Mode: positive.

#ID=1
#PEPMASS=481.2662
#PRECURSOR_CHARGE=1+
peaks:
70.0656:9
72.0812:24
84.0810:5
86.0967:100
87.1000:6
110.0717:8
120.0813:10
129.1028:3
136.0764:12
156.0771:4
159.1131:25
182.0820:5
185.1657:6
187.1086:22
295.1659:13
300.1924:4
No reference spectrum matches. Formula candidates: C23H37N4O7+ (score 0.26, explains 96%). Fragments with one fitting formula: 159.1131 C7H15N2O2+, 136.0764 C8H10NO+, 120.0813 C8H10N+, 110.0717 C5H8N3+, 86.0967 C5H12N+, 84.0810 C5H10N+, 72.0812 C4H10N+, 70.0656 C4H8N+. RT 126 s.

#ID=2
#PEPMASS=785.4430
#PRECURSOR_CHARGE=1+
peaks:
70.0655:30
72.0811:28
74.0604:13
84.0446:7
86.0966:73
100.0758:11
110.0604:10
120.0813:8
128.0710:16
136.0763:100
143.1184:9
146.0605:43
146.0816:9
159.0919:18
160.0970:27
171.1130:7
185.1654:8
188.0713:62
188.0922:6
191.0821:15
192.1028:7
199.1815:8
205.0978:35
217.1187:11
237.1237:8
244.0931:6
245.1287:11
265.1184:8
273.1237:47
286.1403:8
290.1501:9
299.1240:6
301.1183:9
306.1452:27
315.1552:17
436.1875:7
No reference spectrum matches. Formula: undetermined. Fragments with one fitting formula: 160.0970 C7H14NO3+, 159.0919 C10H11N2+, 146.0816 C6H12NO3+, 143.1184 C7H15N2O+, 136.0763 C8H10NO+, 128.0710 C6H10NO2+, 120.0813 C8H10N+, 110.0604 C6H8NO+, 100.0758 C5H10NO+, 86.0966 C5H12N+, 84.0446 C4H6NO+, 74.0604 C3H8NO+, 72.0811 C4H10N+, 70.0655 C4H8N+. RT 156 s.

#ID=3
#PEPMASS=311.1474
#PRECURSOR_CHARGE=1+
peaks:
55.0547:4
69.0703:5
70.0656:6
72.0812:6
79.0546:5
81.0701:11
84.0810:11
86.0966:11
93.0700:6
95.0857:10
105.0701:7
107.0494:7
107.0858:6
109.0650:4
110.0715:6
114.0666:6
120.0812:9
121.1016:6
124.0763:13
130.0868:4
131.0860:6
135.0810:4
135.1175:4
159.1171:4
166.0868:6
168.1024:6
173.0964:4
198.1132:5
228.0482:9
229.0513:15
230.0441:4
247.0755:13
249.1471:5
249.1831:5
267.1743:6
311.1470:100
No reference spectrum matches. Formula: undetermined. Fragments with one fitting formula: 159.1171 C12H15+, 135.1175 C10H15+, 135.0810 C9H11O+, 131.0860 C10H11+, 130.0868 C6H12NO2+, 124.0763 C7H10NO+, 121.1016 C9H13+, 120.0812 C8H10N+, 114.0666 C4H8N3O+, 110.0715 C5H8N3+, 109.0650 C7H9O+, 107.0858 C8H11+, 107.0494 C7H7O+, 105.0701 C8H9+, 95.0857 C7H11+, 93.0700 C7H9+, 86.0966 C5H12N+, 84.0810 C5H10N+, 81.0701 C6H9+, 79.0546 C6H7+, 72.0812 C4H10N+, 70.0656 C4H8N+, 69.0703 C5H9+, 55.0547 C4H7+. RT 161 s.

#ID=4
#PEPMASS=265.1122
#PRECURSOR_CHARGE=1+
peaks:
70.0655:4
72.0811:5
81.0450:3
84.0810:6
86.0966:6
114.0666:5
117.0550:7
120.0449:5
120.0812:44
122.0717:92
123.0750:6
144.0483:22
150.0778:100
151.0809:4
The ion is C12H17N4OS+. Likely class: Diazines. RT 29 s.
Peak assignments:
  m/z 70.0655 C4H8N+
  m/z 72.0811 C4H10N+
  m/z 84.0810 C5H10N+
  m/z 86.0966 C5H12N+
  m/z 114.0666 C4H8N3O+
  m/z 120.0449 C7H6NO+
  m/z 120.0812 C8H10N+
  m/z 122.0717 C6H8N3+
  m/z 144.0483 C6H10NOS+

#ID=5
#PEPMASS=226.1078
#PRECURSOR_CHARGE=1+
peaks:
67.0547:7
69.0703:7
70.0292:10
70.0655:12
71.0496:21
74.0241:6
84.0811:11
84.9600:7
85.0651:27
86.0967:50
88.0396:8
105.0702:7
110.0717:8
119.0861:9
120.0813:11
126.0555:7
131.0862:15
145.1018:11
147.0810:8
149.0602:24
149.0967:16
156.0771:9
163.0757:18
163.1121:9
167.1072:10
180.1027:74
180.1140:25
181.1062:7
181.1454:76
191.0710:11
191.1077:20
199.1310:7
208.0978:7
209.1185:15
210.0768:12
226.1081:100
Ion C11H16NO4+, likely [M+H]+ of C11H15NO4; structure open. RT 84 s.
Peak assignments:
  m/z 67.0547 C5H7+
  m/z 69.0703 C5H9+
  m/z 70.0292 C3H4NO+
  m/z 70.0655 C4H8N+
  m/z 71.0496 C4H7O+
  m/z 74.0241 C2H4NO2+
  m/z 84.0811 C5H10N+
  m/z 85.0651 C5H9O+
  m/z 86.0967 C5H12N+
  m/z 88.0396 C3H6NO2+
  m/z 105.0702 C8H9+
  m/z 119.0861 C9H11+
  m/z 120.0813 C8H10N+
  m/z 126.0555 C6H8NO2+
  m/z 131.0862 C10H11+ (CH5NO4 lost)
  m/z 147.0810 C10H11O+ (CH5NO3 lost)
  m/z 149.0602 C9H9O2+ (C2H7NO2 lost)
  m/z 149.0967 C10H13O+ (CH3NO3 lost)
  m/z 163.0757 C10H11O2+ (CH5NO2 lost)
  m/z 167.1072 C10H15O2+ (CHNO2 lost)
  m/z 180.1027 C10H14NO2+ (CH2O2 lost)
  m/z 191.0710 C11H11O3+ (H2O + NH3 lost)
  m/z 208.0978 C11H14NO3+ (H2O lost)
  m/z 210.0768 C10H12NO4+ (CH4 lost)
  m/z 226.1081 precursor

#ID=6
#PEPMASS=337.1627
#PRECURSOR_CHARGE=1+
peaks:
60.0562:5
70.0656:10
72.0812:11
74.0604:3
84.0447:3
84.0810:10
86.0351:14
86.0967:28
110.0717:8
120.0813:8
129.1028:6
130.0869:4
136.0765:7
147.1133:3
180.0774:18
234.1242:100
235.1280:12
Reads as metal adduct ion. RT 103 s.

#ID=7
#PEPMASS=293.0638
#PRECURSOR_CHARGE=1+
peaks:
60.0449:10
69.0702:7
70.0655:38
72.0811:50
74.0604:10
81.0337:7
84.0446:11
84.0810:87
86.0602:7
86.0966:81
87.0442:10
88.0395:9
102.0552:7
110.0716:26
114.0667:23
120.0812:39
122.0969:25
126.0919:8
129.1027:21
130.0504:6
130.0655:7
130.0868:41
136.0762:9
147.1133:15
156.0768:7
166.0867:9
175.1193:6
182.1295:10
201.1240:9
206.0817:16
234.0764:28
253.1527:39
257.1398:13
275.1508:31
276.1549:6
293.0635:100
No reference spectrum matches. Formula: undetermined. Fragments with one fitting formula: 156.0768 C6H10N3O2+, 130.0868 C6H12NO2+, 130.0655 C9H8N+, 130.0504 C5H8NO3+, 129.1027 C6H13N2O+, 114.0667 C4H8N3O+, 110.0716 C5H8N3+, 102.0552 C4H8NO2+, 88.0395 C3H6NO2+, 87.0442 C4H7O2+, 86.0966 C5H12N+, 86.0602 C4H8NO+, 84.0810 C5H10N+, 84.0446 C4H6NO+, 81.0337 C5H5O+, 74.0604 C3H8NO+, 72.0811 C4H10N+, 70.0655 C4H8N+, 69.0702 C5H9+, 60.0449 C2H6NO+. RT 52 s.

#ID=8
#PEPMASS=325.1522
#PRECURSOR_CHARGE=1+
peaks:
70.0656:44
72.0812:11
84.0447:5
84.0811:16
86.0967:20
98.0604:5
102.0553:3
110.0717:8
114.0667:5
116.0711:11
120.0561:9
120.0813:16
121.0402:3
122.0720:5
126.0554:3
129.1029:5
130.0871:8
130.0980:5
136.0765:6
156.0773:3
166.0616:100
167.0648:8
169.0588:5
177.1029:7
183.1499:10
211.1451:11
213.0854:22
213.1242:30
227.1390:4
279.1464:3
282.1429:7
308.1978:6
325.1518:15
Tentative composition C14H21N4O5+. Likely class: Carboxylic acids and derivatives. RT 65 s.
Peak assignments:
  m/z 70.0656 C4H8N+
  m/z 72.0812 C4H10N+
  m/z 84.0447 C4H6NO+
  m/z 84.0811 C5H10N+
  m/z 86.0967 C5H12N+
  m/z 98.0604 C5H8NO+
  m/z 110.0717 C5H8N3+
  m/z 114.0667 C4H8N3O+
  m/z 116.0711 C5H10NO2+
  m/z 120.0561 C6H6N3+
  m/z 120.0813 C8H10N+
  m/z 122.0720 C6H8N3+
  m/z 129.1029 C6H13N2O+
  m/z 130.0871 C6H12NO2+
  m/z 130.0980 C5H12N3O+
  m/z 136.0765 C8H10NO+
  m/z 166.0616 C7H8N3O2+
  m/z 177.1029 C10H13N2O+
  m/z 183.1499 C10H19N2O+
  m/z 211.1451 C11H19N2O2+
  m/z 213.1242 C10H17N2O3+
  m/z 325.1518 precursor

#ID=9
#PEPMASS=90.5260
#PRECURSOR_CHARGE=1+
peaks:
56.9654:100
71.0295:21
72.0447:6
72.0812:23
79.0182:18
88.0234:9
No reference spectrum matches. Formula: undetermined. RT 123 s.

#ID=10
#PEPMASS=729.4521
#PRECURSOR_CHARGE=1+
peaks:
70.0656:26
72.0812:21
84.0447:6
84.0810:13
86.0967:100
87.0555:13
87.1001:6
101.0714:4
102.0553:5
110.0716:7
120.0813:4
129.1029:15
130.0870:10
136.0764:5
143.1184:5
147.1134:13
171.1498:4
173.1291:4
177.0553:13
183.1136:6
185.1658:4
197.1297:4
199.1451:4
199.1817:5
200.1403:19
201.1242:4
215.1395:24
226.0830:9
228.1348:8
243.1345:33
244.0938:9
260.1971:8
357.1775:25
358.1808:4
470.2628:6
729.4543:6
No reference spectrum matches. Formula: undetermined. Fragments with one fitting formula: 147.1134 C6H15N2O2+, 136.0764 C8H10NO+, 130.0870 C6H12NO2+, 129.1029 C6H13N2O+, 110.0716 C5H8N3+, 87.0555 C3H7N2O+, 86.0967 C5H12N+, 84.0810 C5H10N+, 84.0447 C4H6NO+, 72.0812 C4H10N+, 70.0656 C4H8N+. RT 124 s.

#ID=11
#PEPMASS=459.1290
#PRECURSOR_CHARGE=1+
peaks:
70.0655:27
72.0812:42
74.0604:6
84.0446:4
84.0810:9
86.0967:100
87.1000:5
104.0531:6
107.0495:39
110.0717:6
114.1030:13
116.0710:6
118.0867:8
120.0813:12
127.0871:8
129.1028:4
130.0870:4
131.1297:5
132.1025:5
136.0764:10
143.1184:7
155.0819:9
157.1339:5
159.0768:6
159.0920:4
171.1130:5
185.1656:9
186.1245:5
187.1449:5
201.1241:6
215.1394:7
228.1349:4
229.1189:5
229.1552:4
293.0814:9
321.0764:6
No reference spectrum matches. Formula candidates: C17H24N4O9P+ (score 0.09, explains 100%). Fragments with one fitting formula: 159.0768 C6H11N2O3+, 155.0819 C7H11N2O2+, 143.1184 C7H15N2O+, 136.0764 C8H10NO+, 131.1297 C5H15N4+, 127.0871 C6H11N2O+, 120.0813 C8H10N+, 118.0867 C5H12NO2+, 116.0710 C5H10NO2+, 114.1030 C5H12N3+, 110.0717 C5H8N3+, 107.0495 C7H7O+, 86.0967 C5H12N+, 84.0810 C5H10N+, 74.0604 C3H8NO+, 72.0812 C4H10N+, 70.0655 C4H8N+. RT 143 s.

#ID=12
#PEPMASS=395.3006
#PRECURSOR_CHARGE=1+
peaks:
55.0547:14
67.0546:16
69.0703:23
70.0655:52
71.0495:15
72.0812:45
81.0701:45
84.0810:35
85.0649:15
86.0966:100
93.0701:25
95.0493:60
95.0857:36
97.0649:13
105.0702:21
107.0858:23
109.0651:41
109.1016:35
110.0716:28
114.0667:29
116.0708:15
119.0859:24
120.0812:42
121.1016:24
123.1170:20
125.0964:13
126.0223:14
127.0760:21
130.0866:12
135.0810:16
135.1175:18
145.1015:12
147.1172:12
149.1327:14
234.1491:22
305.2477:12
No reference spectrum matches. Formula: undetermined. Fragments with one fitting formula: 149.1327 C11H17+, 147.1172 C11H15+, 145.1015 C11H13+, 135.1175 C10H15+, 135.0810 C9H11O+, 130.0866 C6H12NO2+, 127.0760 C7H11O2+, 125.0964 C8H13O+, 123.1170 C9H15+, 121.1016 C9H13+, 120.0812 C8H10N+, 119.0859 C9H11+, 116.0708 C5H10NO2+, 114.0667 C4H8N3O+, 110.0716 C5H8N3+, 109.1016 C8H13+, 109.0651 C7H9O+, 107.0858 C8H11+, 105.0702 C8H9+, 97.0649 C6H9O+, 95.0857 C7H11+, 95.0493 C6H7O+, 93.0701 C7H9+, 86.0966 C5H12N+, 85.0649 C5H9O+, 84.0810 C5H10N+, 81.0701 C6H9+, 72.0812 C4H10N+, 71.0495 C4H7O+, 70.0655 C4H8N+, 69.0703 C5H9+, 67.0546 C5H7+, 55.0547 C4H7+. RT 159 s.

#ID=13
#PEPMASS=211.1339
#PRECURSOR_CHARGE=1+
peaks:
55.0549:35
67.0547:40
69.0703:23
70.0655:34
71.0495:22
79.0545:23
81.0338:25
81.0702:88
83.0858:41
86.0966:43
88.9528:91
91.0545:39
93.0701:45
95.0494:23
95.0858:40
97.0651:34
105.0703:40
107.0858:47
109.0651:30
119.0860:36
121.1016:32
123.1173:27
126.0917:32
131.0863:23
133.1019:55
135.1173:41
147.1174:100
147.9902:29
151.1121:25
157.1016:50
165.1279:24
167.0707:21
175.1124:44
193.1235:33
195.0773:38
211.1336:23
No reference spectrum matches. Formula: undetermined. Neutral losses: H2O to 193.1235, 2 H2O to 175.1124, 3 H2O to 157.1016, CH2O2 + H2O to 147.1174. Fragments with one fitting formula: 165.1279 C11H17O+, 157.1016 C12H13+, 151.1121 C10H15O+, 147.1174 C11H15+, 135.1173 C10H15+, 133.1019 C10H13+, 123.1173 C9H15+, 121.1016 C9H13+, 119.0860 C9H11+, 109.0651 C7H9O+, 107.0858 C8H11+, 105.0703 C8H9+, 97.0651 C6H9O+, 95.0858 C7H11+, 95.0494 C6H7O+, 93.0701 C7H9+, 91.0545 C7H7+, 86.0966 C5H12N+, 83.0858 C6H11+, 81.0702 C6H9+, 81.0338 C5H5O+, 79.0545 C6H7+, 71.0495 C4H7O+, 69.0703 C5H9+, 67.0547 C5H7+, 55.0549 C4H7+. RT 168 s.

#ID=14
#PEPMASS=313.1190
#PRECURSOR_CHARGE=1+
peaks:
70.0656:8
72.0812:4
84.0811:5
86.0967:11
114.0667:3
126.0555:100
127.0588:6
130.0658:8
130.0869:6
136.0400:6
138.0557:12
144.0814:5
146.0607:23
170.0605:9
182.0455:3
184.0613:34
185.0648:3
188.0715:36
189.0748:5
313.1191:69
[M+H]+ of C17H16N2O4; best candidate, uncertain: Calipyridone C, Cc1cc(O)cc(=O)n1C(Cc1c[nH]c2ccccc12)C(=O)O. RT 136 s.
Chance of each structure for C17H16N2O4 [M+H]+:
  Calipyridone C, Cc1cc(O)cc(=O)n1C(Cc1c[nH]c2ccccc12)C(=O)O, p=51%
  2-(2,6-dihydroxyanilino)-3-(1H-indol-3-yl)propanoic acid, O=C(O)C(Cc1c[nH]c2ccccc12)Nc1c(O)cccc1O, p=3%
  none of these, p=46%
Peak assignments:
  m/z 70.0656 C4H8N+
  m/z 84.0811 C5H10N+
  m/z 126.0555 C6H8NO2+
  m/z 130.0658 C9H8N+
  m/z 136.0400 C7H6NO2+
  m/z 138.0557 C7H8NO2+
  m/z 144.0814 C10H10N+
  m/z 146.0607 C9H8NO+
  m/z 170.0605 C11H8NO+
  m/z 184.0613 C8H10NO4+
  m/z 188.0715 C11H10NO2+
  m/z 313.1191 precursor

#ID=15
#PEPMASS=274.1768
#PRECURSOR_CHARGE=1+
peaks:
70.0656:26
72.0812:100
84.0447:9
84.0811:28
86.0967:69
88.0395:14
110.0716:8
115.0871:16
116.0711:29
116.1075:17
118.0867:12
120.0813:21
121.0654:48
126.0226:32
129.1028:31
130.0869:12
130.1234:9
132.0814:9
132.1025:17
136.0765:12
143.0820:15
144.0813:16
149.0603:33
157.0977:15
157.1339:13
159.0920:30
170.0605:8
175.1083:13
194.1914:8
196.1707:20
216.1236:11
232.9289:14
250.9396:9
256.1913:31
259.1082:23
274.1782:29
Ion C12H24N3O4+, likely [M+H]+ of C12H23N3O4; structure open. This scan alone may not settle the call. RT 72 s.
Peak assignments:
  m/z 70.0656 C4H8N+
  m/z 72.0812 C4H10N+
  m/z 84.0447 C4H6NO+
  m/z 84.0811 C5H10N+
  m/z 86.0967 C5H12N+
  m/z 88.0395 C3H6NO2+
  m/z 110.0716 C5H8N3+
  m/z 115.0871 C5H11N2O+
  m/z 116.0711 C5H10NO2+
  m/z 116.1075 C6H14NO+
  m/z 118.0867 C5H12NO2+
  m/z 120.0813 C8H10N+
  m/z 121.0654 C8H9O+
  m/z 129.1028 C6H13N2O+
  m/z 130.0869 C6H12NO2+
  m/z 130.1234 C7H16NO+
  m/z 132.0814 C9H10N+
  m/z 132.1025 C6H14NO2+
  m/z 136.0765 C8H10NO+
  m/z 143.0820 C6H11N2O2+
  m/z 144.0813 C10H10N+
  m/z 149.0603 C9H9O2+
  m/z 157.0977 C7H13N2O2+
  m/z 157.1339 C8H17N2O+
  m/z 159.0920 C10H11N2+
  m/z 175.1083 C7H15N2O3+ (C5H9NO lost)
  m/z 216.1236 C10H18NO4+ (C2H6N2 lost)
  m/z 274.1782 precursor

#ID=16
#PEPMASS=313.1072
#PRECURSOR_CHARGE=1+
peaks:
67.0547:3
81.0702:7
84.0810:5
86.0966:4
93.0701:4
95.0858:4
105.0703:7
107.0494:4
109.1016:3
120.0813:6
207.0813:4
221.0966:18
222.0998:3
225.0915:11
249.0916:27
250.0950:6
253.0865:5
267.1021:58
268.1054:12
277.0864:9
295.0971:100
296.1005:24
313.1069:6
Ion C18H17O5+, likely [M+H]+ of C18H16O5; structure open. RT 172 s.
Peak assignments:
  m/z 81.0702 C6H9+
  m/z 105.0703 C8H9+
  m/z 207.0813 C15H11O+
  m/z 221.0966 C16H13O+ (C2H4O4 lost)
  m/z 225.0915 C15H13O2+ (C3H4O3 lost)
  m/z 249.0916 C17H13O2+ (CH2O2 + H2O lost)
  m/z 253.0865 C16H13O3+ (C2H4O2 lost)
  m/z 267.1021 C17H15O3+ (CH2O2 lost)
  m/z 277.0864 C18H13O3+ (2 H2O lost)
  m/z 295.0971 C18H15O4+ (H2O lost)
  m/z 313.1069 precursor

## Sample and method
Organism: Mus musculus
Mass spectrometer: Q-Exactive
Preparation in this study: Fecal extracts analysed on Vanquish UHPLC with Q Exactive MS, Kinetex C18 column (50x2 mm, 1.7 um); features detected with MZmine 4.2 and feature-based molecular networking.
Material: feces
Genotype: Apoe knockout
Title: ApoEKO IHC mousegut
Accession: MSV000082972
